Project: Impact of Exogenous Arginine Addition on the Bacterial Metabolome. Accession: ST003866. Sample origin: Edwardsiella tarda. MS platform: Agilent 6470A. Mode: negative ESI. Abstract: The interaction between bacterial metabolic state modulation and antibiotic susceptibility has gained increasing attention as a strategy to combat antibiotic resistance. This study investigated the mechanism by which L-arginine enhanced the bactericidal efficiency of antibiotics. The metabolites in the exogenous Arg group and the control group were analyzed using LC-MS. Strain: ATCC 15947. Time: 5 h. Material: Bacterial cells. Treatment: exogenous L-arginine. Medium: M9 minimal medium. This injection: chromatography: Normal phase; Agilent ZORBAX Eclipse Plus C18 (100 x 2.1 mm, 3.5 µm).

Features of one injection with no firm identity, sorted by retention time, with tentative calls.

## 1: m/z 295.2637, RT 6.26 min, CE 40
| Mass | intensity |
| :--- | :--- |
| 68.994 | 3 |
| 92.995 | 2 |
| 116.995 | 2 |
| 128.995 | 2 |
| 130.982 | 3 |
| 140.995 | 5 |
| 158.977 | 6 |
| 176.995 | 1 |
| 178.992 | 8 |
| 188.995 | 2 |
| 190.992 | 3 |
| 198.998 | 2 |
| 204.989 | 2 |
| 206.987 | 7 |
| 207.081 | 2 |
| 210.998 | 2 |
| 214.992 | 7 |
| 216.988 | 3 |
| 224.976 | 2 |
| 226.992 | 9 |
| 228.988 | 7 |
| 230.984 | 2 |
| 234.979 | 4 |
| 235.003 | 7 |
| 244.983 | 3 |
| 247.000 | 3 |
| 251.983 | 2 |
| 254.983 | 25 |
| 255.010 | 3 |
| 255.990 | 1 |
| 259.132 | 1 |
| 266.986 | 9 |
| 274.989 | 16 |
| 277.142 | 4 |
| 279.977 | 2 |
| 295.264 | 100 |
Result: Ion C19H35O2-, likely [M-H]- of C19H36O2; structure open. The spectrum may be mixed.

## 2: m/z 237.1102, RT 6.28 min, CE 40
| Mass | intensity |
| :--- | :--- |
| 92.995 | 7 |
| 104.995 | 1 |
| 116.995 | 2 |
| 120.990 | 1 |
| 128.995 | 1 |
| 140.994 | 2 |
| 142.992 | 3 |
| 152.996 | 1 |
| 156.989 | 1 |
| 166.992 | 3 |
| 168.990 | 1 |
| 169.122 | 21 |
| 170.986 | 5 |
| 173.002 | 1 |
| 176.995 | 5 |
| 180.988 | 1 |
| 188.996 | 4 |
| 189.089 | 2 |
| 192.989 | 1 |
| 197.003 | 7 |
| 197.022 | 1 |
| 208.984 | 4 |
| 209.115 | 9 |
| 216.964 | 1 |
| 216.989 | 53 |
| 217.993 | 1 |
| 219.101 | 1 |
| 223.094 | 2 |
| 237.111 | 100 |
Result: The ion is C11H18NaO4-. This ion alone may not settle the call. The spectrum may be mixed.

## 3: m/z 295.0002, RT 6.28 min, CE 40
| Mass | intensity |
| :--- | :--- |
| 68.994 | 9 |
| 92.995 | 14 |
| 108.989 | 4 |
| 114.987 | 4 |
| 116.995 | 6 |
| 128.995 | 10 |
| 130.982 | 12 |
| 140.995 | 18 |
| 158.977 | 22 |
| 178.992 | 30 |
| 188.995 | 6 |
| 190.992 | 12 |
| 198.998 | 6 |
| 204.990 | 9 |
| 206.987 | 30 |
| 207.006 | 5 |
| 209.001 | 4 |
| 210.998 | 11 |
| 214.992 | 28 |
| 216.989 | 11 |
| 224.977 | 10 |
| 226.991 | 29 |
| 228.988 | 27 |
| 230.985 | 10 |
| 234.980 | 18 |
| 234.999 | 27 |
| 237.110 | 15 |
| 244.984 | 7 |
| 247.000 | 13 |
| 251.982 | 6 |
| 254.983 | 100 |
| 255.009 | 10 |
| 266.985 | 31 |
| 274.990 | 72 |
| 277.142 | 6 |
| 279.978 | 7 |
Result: Formula: undetermined. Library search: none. The spectrum may be mixed.

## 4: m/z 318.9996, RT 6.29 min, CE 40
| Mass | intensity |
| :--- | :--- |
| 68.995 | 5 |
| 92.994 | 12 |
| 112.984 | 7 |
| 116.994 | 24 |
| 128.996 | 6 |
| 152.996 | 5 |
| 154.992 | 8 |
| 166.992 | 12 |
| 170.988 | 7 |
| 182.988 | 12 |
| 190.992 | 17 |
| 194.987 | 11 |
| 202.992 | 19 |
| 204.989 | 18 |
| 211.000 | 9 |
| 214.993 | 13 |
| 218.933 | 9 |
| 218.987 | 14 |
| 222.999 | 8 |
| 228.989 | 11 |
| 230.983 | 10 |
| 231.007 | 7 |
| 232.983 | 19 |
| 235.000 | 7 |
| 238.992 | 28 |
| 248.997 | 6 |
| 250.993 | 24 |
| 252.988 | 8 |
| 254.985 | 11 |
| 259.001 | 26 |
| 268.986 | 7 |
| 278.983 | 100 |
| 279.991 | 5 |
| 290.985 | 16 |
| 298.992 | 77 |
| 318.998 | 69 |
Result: Losses from the precursor: HF to 298.992. Formula: undetermined. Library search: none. The spectrum may be mixed.

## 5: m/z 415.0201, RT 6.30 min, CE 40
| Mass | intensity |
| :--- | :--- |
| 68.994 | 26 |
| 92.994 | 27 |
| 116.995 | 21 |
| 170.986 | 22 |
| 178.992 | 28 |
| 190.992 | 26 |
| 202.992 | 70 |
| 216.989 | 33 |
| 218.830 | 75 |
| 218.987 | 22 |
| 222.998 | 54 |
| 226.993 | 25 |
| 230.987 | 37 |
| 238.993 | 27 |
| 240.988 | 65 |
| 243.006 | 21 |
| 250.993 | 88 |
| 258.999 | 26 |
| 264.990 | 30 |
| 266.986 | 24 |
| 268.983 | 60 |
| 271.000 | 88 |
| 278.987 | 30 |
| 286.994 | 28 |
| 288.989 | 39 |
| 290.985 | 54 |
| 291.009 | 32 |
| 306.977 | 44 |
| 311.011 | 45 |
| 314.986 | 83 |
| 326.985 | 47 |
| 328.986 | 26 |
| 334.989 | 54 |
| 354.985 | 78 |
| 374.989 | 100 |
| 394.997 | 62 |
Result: Ranked ion formulas (unconfirmed): C11H16N2O11PS- (89% of fragment height). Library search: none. The spectrum may be mixed.

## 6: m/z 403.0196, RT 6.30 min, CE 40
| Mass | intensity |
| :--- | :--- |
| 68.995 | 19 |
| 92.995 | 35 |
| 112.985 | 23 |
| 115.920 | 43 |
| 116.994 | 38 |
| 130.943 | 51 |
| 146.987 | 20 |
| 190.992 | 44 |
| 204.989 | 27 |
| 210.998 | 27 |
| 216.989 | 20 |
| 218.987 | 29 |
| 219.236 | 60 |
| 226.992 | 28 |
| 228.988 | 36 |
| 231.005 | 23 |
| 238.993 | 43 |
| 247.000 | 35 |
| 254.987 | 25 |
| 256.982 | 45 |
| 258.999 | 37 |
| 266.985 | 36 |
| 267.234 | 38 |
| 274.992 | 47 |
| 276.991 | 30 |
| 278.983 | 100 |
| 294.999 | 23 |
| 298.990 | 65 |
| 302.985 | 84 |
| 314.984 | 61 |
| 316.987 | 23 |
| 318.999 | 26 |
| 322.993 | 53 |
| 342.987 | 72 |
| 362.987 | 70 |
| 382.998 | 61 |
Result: Ranked ion formulas (unconfirmed): C14H12ClN2O10- (76% of fragment height). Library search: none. The spectrum may be mixed.

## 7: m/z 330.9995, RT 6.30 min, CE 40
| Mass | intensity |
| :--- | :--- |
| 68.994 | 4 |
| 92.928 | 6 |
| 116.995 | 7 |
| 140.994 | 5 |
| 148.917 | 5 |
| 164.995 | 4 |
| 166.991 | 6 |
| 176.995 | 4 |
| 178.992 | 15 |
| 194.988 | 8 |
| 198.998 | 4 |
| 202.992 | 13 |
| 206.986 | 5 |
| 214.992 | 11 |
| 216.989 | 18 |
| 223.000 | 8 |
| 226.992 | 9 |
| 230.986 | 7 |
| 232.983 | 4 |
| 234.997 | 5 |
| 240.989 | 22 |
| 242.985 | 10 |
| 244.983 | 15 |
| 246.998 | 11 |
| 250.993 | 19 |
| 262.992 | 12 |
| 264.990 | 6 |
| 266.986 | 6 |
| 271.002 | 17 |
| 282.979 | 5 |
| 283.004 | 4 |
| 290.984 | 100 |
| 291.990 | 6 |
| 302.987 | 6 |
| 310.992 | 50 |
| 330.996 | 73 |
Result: Likely metal adduct ion. The spectrum may be mixed.

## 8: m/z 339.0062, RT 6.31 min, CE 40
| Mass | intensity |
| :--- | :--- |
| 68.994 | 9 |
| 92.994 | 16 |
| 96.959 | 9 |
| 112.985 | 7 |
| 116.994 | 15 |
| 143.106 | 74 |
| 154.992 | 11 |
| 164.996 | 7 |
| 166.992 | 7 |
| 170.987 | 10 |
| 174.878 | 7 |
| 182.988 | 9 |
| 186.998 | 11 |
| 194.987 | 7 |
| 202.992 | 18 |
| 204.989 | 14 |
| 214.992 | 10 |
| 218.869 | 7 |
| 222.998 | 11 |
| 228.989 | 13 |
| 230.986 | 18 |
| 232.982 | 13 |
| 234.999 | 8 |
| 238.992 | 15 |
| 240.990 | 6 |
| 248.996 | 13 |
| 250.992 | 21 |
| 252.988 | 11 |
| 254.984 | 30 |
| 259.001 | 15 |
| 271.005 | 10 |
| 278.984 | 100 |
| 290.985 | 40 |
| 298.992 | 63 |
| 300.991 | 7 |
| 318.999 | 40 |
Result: Losses from the precursor: HF to 318.999, C2H4O2 to 278.984. Formula: undetermined. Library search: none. The spectrum may be mixed.

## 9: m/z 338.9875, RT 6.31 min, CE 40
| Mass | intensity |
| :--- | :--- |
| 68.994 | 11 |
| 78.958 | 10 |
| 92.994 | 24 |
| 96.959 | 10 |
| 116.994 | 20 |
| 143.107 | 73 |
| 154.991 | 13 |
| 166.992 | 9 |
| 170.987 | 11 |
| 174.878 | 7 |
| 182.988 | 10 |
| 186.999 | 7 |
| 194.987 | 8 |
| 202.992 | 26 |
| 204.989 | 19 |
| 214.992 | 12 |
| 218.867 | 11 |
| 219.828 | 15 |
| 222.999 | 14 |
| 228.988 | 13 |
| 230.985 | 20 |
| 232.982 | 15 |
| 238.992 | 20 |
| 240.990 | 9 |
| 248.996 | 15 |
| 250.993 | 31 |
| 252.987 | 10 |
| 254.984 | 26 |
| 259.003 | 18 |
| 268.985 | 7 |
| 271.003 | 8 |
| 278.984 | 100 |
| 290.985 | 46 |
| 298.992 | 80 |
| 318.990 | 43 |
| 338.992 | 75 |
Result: Losses from the precursor: CH4S to 290.985. Formula: undetermined. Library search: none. The spectrum may be mixed.

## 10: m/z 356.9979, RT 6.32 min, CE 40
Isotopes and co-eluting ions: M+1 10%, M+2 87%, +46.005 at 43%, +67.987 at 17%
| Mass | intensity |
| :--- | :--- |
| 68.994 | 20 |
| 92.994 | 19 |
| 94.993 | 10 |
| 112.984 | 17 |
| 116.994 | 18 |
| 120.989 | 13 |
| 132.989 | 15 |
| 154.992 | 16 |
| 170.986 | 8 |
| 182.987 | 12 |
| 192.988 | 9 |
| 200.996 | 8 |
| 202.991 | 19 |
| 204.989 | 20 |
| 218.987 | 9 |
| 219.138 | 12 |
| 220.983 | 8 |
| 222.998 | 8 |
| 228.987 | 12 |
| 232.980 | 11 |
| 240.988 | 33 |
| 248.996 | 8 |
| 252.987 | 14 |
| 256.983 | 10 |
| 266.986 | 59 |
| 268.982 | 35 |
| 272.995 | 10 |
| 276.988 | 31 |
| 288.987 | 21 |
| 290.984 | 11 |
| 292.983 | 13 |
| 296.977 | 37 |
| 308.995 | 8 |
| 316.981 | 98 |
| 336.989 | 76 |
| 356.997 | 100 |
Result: Losses from the precursor: HF to 336.989, C2H4O2 to 296.977. Formula: undetermined. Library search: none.

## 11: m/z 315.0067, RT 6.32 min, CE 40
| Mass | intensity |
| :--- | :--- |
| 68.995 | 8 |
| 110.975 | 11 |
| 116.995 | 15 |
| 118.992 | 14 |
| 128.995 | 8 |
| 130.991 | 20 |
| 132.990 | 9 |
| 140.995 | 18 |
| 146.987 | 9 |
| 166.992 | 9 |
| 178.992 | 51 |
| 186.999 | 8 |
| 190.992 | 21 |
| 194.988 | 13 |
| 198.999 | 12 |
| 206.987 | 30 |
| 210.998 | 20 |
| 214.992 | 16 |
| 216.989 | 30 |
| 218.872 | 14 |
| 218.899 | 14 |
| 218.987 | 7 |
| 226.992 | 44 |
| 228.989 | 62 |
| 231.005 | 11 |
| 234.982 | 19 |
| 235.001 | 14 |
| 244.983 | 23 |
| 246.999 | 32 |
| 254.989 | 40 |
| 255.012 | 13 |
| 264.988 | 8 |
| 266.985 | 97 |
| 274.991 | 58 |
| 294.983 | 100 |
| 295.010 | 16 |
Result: Likely cobalt adduct ion: CoC7H16N2O6S-. The spectrum may be mixed.

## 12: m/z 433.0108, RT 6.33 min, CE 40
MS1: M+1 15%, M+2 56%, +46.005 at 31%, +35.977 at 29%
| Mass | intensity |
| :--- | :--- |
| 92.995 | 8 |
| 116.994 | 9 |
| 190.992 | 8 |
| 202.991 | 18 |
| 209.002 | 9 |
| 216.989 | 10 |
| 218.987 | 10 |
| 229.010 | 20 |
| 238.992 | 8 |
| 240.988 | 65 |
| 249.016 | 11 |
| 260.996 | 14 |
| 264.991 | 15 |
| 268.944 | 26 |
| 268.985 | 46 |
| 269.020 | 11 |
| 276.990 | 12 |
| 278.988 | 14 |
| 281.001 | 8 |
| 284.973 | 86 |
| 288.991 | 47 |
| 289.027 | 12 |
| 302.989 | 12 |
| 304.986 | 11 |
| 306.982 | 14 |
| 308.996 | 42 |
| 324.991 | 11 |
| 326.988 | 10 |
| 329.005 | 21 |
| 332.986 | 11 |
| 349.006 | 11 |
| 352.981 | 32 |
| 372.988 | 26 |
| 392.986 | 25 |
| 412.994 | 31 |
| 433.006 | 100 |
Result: Likely metal adduct ion.

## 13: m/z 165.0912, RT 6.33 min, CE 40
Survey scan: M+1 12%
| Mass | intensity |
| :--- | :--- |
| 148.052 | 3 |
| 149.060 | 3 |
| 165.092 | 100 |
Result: Best ion formula, uncertain: C10H13O2-. This ion alone may not settle the call.

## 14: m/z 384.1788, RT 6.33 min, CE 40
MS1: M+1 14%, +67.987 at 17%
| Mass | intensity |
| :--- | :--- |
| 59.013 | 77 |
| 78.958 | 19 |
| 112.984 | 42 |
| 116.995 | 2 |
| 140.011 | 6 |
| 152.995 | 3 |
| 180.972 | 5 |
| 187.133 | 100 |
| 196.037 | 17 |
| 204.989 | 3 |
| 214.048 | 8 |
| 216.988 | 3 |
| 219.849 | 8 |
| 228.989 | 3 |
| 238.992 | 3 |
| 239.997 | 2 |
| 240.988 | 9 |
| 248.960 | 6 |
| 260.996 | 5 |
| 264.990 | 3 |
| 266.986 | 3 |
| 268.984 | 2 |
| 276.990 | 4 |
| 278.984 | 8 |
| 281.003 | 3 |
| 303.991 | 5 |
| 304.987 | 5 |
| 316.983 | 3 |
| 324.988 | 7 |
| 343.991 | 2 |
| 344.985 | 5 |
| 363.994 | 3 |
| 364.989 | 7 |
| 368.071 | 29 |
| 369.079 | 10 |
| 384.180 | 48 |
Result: A weak lead: LPE 10:0;O, C15H32NO8P, [M-H]-.
Peaks:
  m/z 384.180 C15H31NO8P- precursor
  m/z 214.048 C5H13NO6P- (loss of C10H18O2)
  m/z 187.133 C10H19O3- (loss of C5H12NO5P)
  m/z 140.011 C2H7NO4P-
  m/z 78.958 O3P-
  m/z 59.013 C2H3O2-

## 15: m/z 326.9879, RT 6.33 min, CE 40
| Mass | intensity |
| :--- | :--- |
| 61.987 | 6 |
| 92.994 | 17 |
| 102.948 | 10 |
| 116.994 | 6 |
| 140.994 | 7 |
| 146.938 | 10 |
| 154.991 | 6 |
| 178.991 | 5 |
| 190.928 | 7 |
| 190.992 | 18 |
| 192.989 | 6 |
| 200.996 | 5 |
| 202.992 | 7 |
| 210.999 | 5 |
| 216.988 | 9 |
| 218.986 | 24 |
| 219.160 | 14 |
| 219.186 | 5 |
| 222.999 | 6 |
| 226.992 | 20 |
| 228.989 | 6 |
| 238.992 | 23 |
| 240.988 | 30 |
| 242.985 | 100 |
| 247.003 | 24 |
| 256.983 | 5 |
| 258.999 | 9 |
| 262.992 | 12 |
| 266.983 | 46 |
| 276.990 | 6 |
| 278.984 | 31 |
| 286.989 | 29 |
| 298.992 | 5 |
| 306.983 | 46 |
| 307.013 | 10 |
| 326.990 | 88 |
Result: Losses from the precursor: HF to 306.983, CH4S to 278.984, C3H2O3 to 240.988. Ranked ion formulas (unconfirmed): C14H6ClF2O5- (78% of fragment height). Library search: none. The spectrum may be mixed.
